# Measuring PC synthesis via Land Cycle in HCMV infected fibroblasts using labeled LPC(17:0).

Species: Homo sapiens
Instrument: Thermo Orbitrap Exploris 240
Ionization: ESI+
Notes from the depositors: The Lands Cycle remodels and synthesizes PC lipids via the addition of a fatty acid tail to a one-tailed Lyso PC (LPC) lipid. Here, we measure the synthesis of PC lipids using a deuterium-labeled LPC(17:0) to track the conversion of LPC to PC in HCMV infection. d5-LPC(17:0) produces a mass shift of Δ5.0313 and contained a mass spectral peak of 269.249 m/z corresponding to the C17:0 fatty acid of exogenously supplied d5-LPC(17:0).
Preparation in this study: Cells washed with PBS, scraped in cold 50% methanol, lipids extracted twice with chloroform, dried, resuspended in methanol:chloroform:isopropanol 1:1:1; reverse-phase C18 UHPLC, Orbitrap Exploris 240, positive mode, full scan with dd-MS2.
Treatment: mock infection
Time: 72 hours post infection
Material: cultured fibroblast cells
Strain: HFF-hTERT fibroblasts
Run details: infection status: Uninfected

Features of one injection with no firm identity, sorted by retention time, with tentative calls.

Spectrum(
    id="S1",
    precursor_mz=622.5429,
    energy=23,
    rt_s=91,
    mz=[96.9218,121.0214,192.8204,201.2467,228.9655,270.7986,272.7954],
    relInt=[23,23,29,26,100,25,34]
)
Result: Reads as inorganic or metal-containing ion.

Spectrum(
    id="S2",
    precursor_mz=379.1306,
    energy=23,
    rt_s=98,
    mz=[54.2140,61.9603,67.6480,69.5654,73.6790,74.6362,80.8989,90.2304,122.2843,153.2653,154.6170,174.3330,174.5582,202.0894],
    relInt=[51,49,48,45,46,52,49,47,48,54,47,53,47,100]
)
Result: Best ion formula, uncertain: C21H24KO4+. This ion alone may not settle the call. Some main peaks are unassigned, so the spectrum may be mixed.

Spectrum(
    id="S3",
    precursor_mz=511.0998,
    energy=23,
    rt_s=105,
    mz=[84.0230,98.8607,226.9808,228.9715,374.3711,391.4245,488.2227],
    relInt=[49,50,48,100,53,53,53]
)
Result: Best ion formula, uncertain: C24H24KO10+. This ion alone may not settle the call.

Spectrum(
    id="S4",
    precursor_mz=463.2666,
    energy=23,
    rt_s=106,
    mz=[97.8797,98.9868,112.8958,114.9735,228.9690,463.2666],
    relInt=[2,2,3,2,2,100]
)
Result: Best ion formula, uncertain: C21H44KO8+. This ion alone may not settle the call.

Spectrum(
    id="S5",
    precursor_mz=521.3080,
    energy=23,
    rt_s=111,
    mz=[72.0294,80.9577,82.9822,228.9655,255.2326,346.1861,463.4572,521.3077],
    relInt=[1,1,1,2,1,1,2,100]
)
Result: Best ion formula, uncertain: C24H50KO9+. This ion alone may not settle the call.

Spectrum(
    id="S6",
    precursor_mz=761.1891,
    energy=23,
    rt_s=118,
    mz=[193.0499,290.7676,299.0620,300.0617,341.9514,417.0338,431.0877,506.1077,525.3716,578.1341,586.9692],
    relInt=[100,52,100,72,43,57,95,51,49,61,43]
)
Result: Best ion formula, uncertain: C38H34NO16+. The selected precursor is its M+1 isotope peak.

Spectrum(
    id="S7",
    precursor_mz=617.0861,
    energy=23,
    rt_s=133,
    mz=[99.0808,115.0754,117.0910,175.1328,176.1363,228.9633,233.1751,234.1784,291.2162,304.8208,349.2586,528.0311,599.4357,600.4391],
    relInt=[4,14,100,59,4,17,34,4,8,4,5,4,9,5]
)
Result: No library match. No formula scored well. The spectrum may be mixed.

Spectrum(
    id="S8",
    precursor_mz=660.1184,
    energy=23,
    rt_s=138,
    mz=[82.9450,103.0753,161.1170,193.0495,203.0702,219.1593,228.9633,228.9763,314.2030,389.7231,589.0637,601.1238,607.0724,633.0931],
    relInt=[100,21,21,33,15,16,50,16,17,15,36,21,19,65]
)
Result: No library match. No formula scored well.

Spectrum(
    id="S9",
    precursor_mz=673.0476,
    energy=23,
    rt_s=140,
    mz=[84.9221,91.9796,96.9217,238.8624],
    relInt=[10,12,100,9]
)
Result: Reads as inorganic or metal-containing ion.

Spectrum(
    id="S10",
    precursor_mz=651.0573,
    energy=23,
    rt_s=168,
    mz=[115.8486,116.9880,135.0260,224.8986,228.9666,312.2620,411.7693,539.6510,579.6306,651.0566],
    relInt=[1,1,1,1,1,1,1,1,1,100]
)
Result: Reads as inorganic or metal-containing ion.

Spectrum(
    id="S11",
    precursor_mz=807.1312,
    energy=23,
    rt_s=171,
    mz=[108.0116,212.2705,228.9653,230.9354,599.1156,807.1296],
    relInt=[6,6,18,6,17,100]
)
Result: Best ion formula, uncertain: C40H32KO16+. This ion alone may not settle the call.

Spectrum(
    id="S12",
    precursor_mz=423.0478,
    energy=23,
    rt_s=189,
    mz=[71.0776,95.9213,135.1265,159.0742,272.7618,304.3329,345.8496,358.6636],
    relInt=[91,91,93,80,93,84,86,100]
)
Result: Best ion formula, uncertain: C20H16KO8+. This ion alone may not settle the call.

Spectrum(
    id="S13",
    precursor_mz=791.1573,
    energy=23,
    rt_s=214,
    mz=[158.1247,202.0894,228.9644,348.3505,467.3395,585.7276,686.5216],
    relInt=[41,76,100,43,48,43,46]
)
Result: Best ion formula, uncertain: C40H32NaO16+. This ion alone may not settle the call. Some main peaks are unassigned, so the spectrum may be mixed.

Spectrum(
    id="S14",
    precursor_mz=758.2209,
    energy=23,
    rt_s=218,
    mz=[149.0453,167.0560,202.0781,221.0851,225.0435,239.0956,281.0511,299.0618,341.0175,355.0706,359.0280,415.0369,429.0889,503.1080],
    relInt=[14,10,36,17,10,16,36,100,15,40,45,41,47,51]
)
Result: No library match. No formula scored well.

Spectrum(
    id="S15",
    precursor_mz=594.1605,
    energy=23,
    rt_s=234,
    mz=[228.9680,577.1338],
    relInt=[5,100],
    ann=["","C30H25O12+ (NH3 lost)"]
)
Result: Best ion formula, uncertain: C30H28NO12+.
